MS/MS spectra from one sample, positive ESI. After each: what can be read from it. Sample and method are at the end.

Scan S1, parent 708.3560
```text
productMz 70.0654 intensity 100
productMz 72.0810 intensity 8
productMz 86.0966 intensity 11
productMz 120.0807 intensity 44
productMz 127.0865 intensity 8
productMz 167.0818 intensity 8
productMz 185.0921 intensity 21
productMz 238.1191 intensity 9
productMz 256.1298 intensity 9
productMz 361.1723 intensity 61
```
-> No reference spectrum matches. No confident formula. By mass alone: 167.0818 C8H11N2O2+, 127.0865 C6H11N2O+, 120.0807 C8H10N+, 86.0966 C5H12N+, 72.0810 C4H10N+, 70.0654 C4H8N+. Eluted at 2.7 min.

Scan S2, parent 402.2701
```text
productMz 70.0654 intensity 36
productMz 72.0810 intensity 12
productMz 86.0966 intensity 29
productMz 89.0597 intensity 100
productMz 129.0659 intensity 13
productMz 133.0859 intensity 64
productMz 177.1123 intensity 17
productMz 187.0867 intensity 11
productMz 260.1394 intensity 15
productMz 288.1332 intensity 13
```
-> Best ion formula, uncertain: C17H40NO9+. A better scan would help confirm this. Confidence 0.86. Eluted at 2.7 min.
Peaks:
  177.1123 C8H17O4+
  133.0859 C6H13O3+
  89.0597 C4H9O2+

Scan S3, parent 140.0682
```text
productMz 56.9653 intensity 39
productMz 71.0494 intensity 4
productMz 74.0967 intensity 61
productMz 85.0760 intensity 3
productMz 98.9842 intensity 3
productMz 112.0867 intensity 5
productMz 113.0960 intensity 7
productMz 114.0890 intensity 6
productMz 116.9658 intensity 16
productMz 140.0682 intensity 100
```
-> The ion is C5H11NNaO2+. Another ion of the same compound would help confirm this. Much of the strong signal is not assigned to this ion. Eluted at 2.7 min.

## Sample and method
Source: Homo sapiens
Acquired on: Q Exactive
Preparation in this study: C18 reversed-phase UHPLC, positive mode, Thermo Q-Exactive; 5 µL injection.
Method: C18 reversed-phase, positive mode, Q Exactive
Time: waking
Data set: SEED - - part 1 Jan 2018
